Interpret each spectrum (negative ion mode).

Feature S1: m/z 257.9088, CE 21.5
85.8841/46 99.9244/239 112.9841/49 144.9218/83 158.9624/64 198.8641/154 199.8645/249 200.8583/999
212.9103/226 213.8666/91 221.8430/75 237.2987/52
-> Likely inorganic or metal-containing ion. This scan alone may not settle the call. Eluted at 1135 s.

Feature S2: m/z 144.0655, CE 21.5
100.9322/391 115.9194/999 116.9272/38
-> Likely inorganic or metal-containing ion. Eluted at 1133 s.

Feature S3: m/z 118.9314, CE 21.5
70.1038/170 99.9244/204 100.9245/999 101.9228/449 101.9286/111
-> Likely inorganic or metal-containing ion. The spectrum may be mixed. Eluted at 1133 s.

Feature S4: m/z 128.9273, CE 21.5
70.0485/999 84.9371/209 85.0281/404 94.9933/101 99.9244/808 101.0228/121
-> Likely inorganic or metal-containing ion. This scan alone may not settle the call. The spectrum may be mixed. Eluted at 1133 s.

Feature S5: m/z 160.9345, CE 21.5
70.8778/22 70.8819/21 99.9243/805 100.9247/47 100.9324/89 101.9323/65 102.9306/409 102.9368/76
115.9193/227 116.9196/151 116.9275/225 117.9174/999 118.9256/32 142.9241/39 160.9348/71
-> Likely inorganic or metal-containing ion. The spectrum may be mixed. Eluted at 1135 s.

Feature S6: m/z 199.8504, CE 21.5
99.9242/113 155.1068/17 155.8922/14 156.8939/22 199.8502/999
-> Likely inorganic or metal-containing ion. Eluted at 1134 s.

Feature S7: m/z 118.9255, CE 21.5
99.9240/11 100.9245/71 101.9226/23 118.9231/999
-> Likely inorganic or metal-containing ion. Eluted at 1136 s.

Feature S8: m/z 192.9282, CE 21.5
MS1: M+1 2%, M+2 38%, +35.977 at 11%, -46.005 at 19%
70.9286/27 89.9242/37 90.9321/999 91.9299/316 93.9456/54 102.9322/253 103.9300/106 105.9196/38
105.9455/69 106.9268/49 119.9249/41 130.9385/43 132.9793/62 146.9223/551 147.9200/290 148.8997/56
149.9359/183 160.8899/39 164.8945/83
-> Likely inorganic or metal-containing ion. Eluted at 1134 s.

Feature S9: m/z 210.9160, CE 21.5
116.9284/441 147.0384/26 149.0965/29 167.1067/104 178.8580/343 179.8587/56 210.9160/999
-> Likely inorganic or metal-containing ion. Eluted at 1132 s.

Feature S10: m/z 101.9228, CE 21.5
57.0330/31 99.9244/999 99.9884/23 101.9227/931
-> Likely inorganic or metal-containing ion. This scan alone may not settle the call. The spectrum may be mixed. Eluted at 1132 s.

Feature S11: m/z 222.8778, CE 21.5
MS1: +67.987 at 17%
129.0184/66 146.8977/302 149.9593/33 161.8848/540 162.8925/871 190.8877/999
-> Likely inorganic or metal-containing ion. Eluted at 1131 s.

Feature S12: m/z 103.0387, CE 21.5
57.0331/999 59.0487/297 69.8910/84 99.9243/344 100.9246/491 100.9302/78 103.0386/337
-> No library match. No formula scored well. Precursor loses CH2O2 to 57.0331. The spectrum may be mixed. Eluted at 1132 s.

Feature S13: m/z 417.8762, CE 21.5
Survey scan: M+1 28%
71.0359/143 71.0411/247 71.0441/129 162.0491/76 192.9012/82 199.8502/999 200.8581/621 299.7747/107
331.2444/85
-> Likely inorganic or metal-containing ion. This scan alone may not settle the call. Eluted at 1132 s.

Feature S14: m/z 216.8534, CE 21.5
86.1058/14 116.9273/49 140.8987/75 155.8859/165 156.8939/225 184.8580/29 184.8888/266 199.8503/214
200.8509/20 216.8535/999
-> Likely inorganic or metal-containing ion. Eluted at 1131 s.

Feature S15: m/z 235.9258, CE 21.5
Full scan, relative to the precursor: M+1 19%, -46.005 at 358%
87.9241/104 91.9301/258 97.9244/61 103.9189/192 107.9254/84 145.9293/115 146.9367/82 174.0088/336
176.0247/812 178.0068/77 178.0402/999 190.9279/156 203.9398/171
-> Likely inorganic or metal-containing ion. Eluted at 1133 s.

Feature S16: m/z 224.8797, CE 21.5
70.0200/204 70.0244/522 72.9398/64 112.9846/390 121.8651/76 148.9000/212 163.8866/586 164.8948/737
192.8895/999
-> Likely inorganic or metal-containing ion. Eluted at 1134 s.

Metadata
Species: Solanum lycopersicum
Instrument: Thermo Q Exactive Plus Orbitrap
Study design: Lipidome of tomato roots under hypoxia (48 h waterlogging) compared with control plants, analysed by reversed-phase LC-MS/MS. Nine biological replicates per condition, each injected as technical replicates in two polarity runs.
Material: roots
Method: C30 reversed phase, negative mode
Strain: Moneymaker
Extract: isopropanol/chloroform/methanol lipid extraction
Treatment: control (no waterlogging)
Title: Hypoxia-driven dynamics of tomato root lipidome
